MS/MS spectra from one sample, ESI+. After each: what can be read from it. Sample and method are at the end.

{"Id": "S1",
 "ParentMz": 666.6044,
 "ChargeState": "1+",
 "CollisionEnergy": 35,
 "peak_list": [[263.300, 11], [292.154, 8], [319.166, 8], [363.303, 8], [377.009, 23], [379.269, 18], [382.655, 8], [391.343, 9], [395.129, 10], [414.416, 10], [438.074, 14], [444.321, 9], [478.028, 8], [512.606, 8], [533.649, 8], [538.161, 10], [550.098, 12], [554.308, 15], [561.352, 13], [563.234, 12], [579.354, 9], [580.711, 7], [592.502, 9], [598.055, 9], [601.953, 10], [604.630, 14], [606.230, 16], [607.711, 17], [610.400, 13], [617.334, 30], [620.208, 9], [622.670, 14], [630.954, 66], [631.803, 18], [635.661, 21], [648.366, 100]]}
Ion formula probably C41H80NO5+. A better scan would help confirm this. Much of the strong signal is not assigned to this ion. RT = 98.7 min

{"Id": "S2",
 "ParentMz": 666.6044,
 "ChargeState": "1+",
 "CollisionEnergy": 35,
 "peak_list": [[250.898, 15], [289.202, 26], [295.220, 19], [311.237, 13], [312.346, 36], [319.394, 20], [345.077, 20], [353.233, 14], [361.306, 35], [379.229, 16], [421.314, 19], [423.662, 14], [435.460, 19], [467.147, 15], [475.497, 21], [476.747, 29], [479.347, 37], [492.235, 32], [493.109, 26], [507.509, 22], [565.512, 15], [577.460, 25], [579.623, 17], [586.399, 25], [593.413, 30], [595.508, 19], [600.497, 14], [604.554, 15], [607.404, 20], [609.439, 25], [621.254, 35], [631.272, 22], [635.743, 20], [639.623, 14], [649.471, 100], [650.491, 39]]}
Ion formula probably C41H80NO5+. A better scan would help confirm this. Much of the strong signal is not assigned to this ion. RT = 99.2 min

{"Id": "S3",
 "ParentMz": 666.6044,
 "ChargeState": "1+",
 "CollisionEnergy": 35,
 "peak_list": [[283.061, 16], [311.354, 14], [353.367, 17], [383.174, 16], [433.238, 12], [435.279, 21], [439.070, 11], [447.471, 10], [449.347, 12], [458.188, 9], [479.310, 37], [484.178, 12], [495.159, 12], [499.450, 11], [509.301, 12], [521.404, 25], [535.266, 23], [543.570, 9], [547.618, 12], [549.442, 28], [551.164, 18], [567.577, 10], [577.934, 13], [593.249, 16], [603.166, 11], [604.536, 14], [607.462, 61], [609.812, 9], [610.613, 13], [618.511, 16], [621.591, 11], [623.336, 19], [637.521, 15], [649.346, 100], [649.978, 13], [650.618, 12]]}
Ion formula probably C41H80NO5+. A better scan would help confirm this. Much of the strong signal is not assigned to this ion. RT = 99.2 min

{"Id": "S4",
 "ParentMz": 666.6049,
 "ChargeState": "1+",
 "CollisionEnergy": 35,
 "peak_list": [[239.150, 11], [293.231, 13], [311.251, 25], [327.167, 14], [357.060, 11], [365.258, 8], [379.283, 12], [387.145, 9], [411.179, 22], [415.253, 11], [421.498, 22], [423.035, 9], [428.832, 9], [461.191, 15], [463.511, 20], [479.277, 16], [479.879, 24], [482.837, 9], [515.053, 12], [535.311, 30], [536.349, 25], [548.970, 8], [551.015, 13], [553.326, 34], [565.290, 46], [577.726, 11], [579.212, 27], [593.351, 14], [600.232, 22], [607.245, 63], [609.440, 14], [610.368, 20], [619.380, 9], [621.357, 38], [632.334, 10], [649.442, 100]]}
Ion formula probably C41H80NO5+. A better scan would help confirm this. Much of the strong signal is not assigned to this ion. RT = 98.8 min

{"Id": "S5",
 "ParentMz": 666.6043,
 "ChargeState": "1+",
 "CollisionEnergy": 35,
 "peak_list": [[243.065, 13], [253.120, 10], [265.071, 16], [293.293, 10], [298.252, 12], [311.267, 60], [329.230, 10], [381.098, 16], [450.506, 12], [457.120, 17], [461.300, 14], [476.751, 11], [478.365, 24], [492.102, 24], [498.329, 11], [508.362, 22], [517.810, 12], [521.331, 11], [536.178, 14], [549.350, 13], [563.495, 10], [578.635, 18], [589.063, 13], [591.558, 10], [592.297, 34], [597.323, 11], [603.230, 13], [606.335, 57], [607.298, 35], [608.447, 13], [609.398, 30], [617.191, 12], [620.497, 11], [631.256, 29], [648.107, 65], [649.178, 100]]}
Ion formula probably C41H80NO5+. A better scan would help confirm this. Much of the strong signal is not assigned to this ion. RT = 99.1 min

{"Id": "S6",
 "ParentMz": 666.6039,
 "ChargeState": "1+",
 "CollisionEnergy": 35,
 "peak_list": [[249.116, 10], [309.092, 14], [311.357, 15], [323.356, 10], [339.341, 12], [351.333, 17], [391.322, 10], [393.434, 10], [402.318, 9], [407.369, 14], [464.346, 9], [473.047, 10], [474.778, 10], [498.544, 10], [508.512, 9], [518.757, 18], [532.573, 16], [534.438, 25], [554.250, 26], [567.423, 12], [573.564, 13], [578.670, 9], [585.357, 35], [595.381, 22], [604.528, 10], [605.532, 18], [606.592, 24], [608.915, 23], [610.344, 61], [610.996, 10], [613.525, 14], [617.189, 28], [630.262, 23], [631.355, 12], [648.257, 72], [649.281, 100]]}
Ion formula probably C41H80NO5+. A better scan would help confirm this. Much of the strong signal is not assigned to this ion. RT = 99.6 min

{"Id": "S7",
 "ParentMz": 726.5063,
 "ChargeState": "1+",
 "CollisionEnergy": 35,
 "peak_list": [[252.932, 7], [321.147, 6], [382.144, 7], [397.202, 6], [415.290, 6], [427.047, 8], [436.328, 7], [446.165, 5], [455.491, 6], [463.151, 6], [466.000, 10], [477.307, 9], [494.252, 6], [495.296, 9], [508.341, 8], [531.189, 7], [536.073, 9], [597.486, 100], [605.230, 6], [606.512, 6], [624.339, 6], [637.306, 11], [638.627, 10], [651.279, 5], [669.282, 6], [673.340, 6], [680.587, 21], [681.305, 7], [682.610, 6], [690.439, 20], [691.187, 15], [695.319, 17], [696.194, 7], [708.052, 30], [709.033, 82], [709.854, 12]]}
Ion formula probably C40H73NO8P+. Much of the strong signal is not assigned to this ion. RT = 98.4 min

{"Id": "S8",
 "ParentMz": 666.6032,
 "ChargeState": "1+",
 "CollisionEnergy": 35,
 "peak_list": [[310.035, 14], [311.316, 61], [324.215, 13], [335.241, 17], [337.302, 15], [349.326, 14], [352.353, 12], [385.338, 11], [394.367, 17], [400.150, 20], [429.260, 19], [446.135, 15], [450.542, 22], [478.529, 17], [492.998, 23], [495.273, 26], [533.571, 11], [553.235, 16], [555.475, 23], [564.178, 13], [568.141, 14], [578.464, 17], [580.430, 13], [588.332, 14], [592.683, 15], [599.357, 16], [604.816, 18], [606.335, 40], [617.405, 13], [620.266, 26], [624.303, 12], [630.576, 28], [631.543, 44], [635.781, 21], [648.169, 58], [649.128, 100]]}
Ion formula probably C41H80NO5+. A better scan would help confirm this. Much of the strong signal is not assigned to this ion. RT = 98.7 min

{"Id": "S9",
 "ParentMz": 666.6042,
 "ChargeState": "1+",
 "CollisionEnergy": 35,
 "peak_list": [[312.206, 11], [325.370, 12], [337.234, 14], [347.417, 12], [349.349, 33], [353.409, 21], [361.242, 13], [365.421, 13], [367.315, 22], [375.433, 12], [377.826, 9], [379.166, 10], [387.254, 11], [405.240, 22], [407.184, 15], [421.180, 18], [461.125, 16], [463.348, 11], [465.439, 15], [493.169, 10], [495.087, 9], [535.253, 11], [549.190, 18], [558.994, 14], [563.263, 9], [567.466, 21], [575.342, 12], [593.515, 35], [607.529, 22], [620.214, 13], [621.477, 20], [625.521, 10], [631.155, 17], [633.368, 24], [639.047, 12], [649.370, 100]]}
Ion formula probably C41H80NO5+. A better scan would help confirm this. Much of the strong signal is not assigned to this ion. RT = 98.4 min

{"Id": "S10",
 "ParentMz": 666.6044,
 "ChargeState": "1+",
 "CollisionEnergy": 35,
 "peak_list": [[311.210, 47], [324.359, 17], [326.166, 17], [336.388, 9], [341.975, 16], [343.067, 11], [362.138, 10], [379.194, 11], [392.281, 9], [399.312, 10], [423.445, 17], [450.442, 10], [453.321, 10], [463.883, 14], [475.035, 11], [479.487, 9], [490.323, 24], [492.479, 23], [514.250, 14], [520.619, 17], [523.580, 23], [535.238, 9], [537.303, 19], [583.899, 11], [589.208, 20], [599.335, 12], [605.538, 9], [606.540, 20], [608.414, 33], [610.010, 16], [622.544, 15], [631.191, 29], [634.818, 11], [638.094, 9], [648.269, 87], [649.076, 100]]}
Ion formula probably C41H80NO5+. A better scan would help confirm this. Much of the strong signal is not assigned to this ion. RT = 99.2 min

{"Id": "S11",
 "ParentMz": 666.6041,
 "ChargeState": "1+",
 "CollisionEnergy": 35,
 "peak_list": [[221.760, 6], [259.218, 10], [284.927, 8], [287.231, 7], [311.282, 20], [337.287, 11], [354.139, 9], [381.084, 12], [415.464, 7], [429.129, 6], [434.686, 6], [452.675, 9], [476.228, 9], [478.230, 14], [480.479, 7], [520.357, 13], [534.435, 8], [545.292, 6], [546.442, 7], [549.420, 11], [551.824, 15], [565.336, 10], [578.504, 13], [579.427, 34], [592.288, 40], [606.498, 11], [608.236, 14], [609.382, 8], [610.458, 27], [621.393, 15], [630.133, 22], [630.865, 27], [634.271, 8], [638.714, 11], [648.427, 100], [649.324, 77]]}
Ion formula probably C41H80NO5+. A better scan would help confirm this. Much of the strong signal is not assigned to this ion. RT = 99.5 min

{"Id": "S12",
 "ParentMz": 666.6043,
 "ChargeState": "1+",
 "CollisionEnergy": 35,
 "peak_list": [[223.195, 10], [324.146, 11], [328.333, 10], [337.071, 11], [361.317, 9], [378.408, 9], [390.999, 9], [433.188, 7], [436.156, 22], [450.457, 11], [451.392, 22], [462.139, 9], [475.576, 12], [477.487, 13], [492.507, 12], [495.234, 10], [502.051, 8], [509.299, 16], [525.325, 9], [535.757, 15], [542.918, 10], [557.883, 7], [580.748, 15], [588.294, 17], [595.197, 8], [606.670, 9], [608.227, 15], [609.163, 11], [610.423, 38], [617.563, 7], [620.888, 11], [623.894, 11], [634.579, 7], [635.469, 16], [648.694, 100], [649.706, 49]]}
Ion formula probably C41H80NO5+. A better scan would help confirm this. Much of the strong signal is not assigned to this ion. RT = 99.1 min

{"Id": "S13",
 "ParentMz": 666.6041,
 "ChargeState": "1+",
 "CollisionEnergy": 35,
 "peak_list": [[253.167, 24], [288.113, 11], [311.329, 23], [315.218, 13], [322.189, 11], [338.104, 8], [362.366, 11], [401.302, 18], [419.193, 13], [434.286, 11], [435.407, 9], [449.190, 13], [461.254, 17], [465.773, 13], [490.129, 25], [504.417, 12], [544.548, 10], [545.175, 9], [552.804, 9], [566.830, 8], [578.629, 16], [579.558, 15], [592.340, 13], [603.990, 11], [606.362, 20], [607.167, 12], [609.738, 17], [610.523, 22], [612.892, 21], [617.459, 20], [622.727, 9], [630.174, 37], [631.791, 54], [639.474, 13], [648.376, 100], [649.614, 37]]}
Ion formula probably C41H80NO5+. A better scan would help confirm this. Much of the strong signal is not assigned to this ion. RT = 98.7 min

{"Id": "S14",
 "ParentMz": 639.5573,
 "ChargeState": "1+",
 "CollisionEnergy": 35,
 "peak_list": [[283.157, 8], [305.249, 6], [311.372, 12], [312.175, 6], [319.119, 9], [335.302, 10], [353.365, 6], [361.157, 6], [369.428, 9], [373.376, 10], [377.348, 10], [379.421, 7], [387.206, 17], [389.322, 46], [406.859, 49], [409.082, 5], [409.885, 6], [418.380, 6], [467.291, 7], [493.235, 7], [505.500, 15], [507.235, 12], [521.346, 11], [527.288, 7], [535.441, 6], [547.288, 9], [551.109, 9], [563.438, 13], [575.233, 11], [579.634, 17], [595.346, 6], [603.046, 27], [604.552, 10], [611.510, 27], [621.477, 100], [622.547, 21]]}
Ion formula probably C39H75O6+. A better scan would help confirm this. Much of the strong signal is not assigned to this ion. RT = 98.6 min

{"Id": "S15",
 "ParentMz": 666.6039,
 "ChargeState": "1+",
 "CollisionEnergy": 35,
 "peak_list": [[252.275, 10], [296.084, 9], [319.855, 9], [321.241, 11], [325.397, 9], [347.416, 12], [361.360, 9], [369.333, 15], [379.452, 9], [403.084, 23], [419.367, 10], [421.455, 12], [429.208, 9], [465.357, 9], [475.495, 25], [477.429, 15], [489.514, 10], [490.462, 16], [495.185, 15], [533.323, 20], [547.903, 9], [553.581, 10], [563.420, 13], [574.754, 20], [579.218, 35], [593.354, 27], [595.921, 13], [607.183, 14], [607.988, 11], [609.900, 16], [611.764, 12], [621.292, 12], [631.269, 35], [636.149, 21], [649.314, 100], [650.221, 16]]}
Ion formula probably C41H80NO5+. A better scan would help confirm this. Much of the strong signal is not assigned to this ion. RT = 98.8 min

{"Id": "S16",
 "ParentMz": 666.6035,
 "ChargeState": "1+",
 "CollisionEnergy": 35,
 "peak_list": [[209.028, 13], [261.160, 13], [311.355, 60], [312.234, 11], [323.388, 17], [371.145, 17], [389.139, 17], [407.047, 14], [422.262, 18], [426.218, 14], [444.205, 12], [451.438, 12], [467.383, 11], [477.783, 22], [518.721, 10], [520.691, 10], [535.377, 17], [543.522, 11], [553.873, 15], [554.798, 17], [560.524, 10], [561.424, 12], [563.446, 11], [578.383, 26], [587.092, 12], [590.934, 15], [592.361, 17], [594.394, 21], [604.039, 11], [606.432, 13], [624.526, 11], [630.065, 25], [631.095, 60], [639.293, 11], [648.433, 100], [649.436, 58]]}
Ion formula probably C41H80NO5+. A better scan would help confirm this. Much of the strong signal is not assigned to this ion. RT = 99.6 min

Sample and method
MS platform: LTQ-FT (Thermo Fisher Scientific)
Sample metadata: a blank or control run
Study: LC-MS analysis of parsley
